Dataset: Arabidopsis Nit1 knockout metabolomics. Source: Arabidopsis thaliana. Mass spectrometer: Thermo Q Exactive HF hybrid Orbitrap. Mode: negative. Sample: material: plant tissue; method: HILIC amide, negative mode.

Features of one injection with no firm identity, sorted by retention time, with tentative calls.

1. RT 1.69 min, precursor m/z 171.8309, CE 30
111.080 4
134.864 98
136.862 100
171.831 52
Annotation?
Likely inorganic or metal-containing ion. (p = 0.80)

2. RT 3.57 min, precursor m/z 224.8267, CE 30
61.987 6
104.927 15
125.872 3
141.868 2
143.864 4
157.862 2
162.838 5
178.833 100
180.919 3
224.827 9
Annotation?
Likely inorganic or metal-containing ion. (p = 0.80)

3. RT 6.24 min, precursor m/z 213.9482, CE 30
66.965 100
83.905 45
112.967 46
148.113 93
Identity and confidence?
Likely inorganic or metal-containing ion. (p = 0.65)

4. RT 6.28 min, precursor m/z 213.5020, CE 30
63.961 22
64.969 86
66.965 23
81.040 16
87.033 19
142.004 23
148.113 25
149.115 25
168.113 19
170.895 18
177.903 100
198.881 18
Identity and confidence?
Unknown.

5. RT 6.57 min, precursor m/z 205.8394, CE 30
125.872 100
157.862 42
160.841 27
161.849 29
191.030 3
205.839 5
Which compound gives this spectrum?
Likely inorganic or metal-containing ion. (p = 0.80)

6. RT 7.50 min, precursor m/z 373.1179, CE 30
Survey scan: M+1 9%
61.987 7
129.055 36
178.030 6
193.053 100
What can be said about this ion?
Neutral losses: C6H12O6 to 193.053. Tentative formulas, best first: C22H17N2O4- (score 0.16, explains 86%).

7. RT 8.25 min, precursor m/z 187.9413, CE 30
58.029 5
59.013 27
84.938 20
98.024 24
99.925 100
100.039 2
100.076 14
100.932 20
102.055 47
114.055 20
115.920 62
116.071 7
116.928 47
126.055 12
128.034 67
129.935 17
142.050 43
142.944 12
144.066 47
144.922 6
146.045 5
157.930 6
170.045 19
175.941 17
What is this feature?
Unknown. The spectrum may be mixed.

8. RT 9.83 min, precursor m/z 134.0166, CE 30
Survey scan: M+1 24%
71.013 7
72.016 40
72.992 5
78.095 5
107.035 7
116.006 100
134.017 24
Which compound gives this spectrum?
Tentative composition C4H5O5-. What was isolated is the M+1 isotope of that ion.

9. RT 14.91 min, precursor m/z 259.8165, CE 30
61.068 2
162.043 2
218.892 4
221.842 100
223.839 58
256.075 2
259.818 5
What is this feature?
Likely inorganic or metal-containing ion. (p = 0.65)
